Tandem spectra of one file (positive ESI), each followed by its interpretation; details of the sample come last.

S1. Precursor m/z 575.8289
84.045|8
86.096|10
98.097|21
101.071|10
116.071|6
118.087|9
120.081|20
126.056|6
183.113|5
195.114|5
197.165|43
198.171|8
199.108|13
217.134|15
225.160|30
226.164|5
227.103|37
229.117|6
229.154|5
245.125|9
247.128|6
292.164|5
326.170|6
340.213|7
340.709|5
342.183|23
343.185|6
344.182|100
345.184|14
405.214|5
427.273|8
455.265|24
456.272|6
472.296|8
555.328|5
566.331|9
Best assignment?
Small ions: 116.071 C5H10NO2+, 101.071 C4H9N2O+, 98.097 C6H12N+, 86.096 C5H12N+, 84.045 C4H6NO+. Retention 182 s.

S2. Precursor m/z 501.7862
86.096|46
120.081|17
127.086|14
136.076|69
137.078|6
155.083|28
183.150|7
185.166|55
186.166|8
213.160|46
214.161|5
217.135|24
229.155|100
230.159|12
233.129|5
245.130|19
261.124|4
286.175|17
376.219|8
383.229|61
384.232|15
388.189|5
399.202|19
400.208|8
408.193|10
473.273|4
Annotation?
Small ions: 86.096 C5H12N+. Retention 170 s.

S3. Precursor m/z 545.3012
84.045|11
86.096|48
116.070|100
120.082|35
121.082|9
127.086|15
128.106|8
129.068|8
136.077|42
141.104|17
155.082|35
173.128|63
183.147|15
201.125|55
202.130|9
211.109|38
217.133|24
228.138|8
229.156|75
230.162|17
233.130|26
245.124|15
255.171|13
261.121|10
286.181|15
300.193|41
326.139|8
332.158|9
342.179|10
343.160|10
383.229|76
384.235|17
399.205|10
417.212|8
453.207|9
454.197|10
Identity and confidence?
Small ions: 116.070 C5H10NO2+, 86.096 C5H12N+, 84.045 C4H6NO+. Retention 172 s.

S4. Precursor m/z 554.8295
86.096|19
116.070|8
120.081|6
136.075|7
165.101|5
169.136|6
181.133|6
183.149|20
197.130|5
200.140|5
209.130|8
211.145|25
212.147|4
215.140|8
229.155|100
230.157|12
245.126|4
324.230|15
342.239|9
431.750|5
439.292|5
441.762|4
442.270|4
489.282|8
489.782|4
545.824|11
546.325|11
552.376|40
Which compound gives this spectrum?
Small ions: 116.070 C5H10NO2+, 86.096 C5H12N+. Retention 165 s.

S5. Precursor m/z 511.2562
86.094|9
98.097|8 C6H12N+
120.082|8
127.083|5
130.064|53 C9H8N+
131.065|7
136.072|5 C3H10N3O3+
155.084|8
158.055|4 C5H8N3O3+
165.100|4
187.038|4 C11H7O3+
191.076|5 C5H11N4O4+
195.066|4 C11H7N4+
199.089|4
211.152|4
211.181|8 C12H23N2O+
217.131|10
227.119|89
228.122|12
229.153|40 C11H21N2O3+
230.132|4
239.177|7 C18H23+
244.147|4
245.110|11
255.112|100 C15H15N2O2+
256.111|10 C19H14N+
283.109|36 C16H15N2O3+
374.215|5
380.157|10 C21H22N3O4+
383.235|4
399.182|4 C24H23N4O2+
403.242|5
455.258|9
472.803|5
Identity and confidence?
C27H35N4O6+; most likely C27H34N4O6 as [M+H]+. No structure assigned. A better scan would help confirm this. (p = 0.89). Retention 180 s.

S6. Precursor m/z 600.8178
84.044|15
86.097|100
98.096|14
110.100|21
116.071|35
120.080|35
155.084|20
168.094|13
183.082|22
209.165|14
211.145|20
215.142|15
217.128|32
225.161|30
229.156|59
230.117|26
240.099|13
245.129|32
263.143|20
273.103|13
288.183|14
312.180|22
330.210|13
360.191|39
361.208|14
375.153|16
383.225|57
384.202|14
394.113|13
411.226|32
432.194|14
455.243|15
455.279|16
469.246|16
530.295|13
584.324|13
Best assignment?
Small ions: 116.071 C5H10NO2+, 98.096 C6H12N+, 86.097 C5H12N+, 84.044 C4H6NO+. Retention 182 s.

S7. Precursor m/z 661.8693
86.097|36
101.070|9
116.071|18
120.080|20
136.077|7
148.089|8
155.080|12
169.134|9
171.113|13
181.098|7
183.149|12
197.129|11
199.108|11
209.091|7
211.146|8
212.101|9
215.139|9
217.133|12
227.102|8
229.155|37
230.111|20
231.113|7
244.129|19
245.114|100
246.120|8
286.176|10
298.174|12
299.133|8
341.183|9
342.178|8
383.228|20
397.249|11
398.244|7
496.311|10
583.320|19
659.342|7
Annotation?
Small ions: 116.071 C5H10NO2+, 101.070 C4H9N2O+, 86.097 C5H12N+. Retention 170 s.

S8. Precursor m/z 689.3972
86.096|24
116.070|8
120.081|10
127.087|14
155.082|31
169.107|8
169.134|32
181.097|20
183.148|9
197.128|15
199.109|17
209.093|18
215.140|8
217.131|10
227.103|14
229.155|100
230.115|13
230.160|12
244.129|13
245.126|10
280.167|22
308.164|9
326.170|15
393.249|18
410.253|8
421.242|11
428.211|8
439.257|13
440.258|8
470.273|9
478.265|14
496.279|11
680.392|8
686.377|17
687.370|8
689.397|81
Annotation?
Small ions: 127.087 C6H11N2O+, 116.070 C5H10NO2+, 86.096 C5H12N+. Retention 164 s.

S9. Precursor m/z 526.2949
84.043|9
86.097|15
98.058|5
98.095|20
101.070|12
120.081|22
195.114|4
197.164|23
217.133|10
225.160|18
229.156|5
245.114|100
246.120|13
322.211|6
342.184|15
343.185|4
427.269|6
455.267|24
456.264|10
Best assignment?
Small ions: 101.070 C4H9N2O+, 98.095 C6H12N+, 86.097 C5H12N+. Retention 177 s.

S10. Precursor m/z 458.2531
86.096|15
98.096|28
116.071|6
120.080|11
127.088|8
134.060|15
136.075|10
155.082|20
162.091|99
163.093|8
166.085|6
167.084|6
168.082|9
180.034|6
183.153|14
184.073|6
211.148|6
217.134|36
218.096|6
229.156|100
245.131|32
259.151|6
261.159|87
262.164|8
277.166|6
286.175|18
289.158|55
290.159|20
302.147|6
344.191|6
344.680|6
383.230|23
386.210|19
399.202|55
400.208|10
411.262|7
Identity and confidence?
Small ions: 116.071 C5H10NO2+, 98.096 C6H12N+, 86.096 C5H12N+. Retention 173 s.

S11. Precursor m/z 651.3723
101.070|4 C4H9N2O+
130.049|7 C5H8NO3+
147.077|10
166.086|4 C9H12NO2+
227.107|6 C15H15O2+
229.150|6
230.109|6
244.130|100 C10H18N3O4+
245.131|11
309.182|23
310.184|6
408.250|8
409.257|5
583.325|5 C30H43N6O6+ (CH8O3 lost)
Best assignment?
C31H51N6O9+; most likely C31H50N6O9 as [M+H]+. No structure assigned. (p = 0.89). Retention 183 s.

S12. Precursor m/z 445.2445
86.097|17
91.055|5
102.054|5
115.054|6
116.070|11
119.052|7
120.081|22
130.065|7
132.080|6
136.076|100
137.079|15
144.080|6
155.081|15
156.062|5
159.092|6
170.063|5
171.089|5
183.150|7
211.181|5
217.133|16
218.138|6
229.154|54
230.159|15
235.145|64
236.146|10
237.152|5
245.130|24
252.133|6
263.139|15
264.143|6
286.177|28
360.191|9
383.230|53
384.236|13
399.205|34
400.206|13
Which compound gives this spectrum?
Small ions: 144.080 C10H10N+, 136.076 C8H10NO+, 130.065 C9H8N+, 116.070 C5H10NO2+, 115.054 C9H7+, 91.055 C7H7+, 86.097 C5H12N+. Ranked ion formulas (unconfirmed): C23H33N4O5+ 0.11. Retention 169 s.

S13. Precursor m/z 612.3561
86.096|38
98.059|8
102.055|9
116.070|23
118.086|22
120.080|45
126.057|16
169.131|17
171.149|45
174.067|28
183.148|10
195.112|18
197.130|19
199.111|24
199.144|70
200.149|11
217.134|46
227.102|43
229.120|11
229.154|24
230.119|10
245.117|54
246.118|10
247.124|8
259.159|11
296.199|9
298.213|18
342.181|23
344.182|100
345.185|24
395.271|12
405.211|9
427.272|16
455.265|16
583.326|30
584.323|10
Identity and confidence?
Mass differences fit C2H4 to 584.323. Small ions: 118.086 C5H12NO2+, 116.070 C5H10NO2+, 102.055 C4H8NO2+, 86.096 C5H12N+. Retention 172 s.

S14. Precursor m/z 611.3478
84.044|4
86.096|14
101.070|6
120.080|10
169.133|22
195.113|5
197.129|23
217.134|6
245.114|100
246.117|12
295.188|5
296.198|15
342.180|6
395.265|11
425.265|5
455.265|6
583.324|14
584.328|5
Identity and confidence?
Small ions: 101.070 C4H9N2O+, 86.096 C5H12N+. Retention 169 s.

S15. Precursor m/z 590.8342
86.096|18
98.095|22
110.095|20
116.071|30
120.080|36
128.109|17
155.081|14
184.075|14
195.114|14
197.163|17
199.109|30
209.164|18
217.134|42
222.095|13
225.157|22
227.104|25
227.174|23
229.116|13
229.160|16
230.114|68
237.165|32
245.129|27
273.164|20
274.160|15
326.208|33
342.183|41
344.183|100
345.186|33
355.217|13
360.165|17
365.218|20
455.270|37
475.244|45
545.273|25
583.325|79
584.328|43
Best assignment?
Small ions: 116.071 C5H10NO2+, 98.095 C6H12N+, 86.096 C5H12N+. Retention 181 s.

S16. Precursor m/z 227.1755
86.096|38 C5H12N+
87.099|2
114.091|8 C6H12NO+
154.159|8 C10H20N+ (C2H3NO2 lost)
182.155|18 C11H20NO+ (CH3NO lost)
183.156|2
199.179|12 C11H23N2O+ (CO lost)
227.176|100 C12H23N2O2+ (precursor)
What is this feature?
Tentatively Cyclo(L-leucyl-leucyl), CC(C)CC1NC(=O)C(CC(C)C)NC1=O or a related isomer (C12H22N2O2, [M+H]+). Likely class: Carboxylic acids and derivatives. (p = 0.51). Retention 169 s.
Candidates for C12H22N2O2 [M+H]+, with the chance of each: Cyclo(L-leucyl-leucyl), CC(C)CC1NC(=O)C(CC(C)C)NC1=O (0.51); Cyclo-(Leu-Ile), CCC(C)C1N=C(O)C(CC(C)C)N=C1O (0.04); none of these (0.45)

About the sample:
Species named by the depositors: Homo sapiens
MS platform: maXis
Study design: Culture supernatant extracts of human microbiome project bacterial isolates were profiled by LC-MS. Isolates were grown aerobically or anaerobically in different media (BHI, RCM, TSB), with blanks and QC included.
Setting: anaerobic
Method: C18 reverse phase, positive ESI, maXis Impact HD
Medium: brain heart infusion broth
Extract: SPE, 100% methanol elution
Strain: Fusobacterium nucleatum CTI-01
Material: culture supernatant
Project: HMP cultures full set
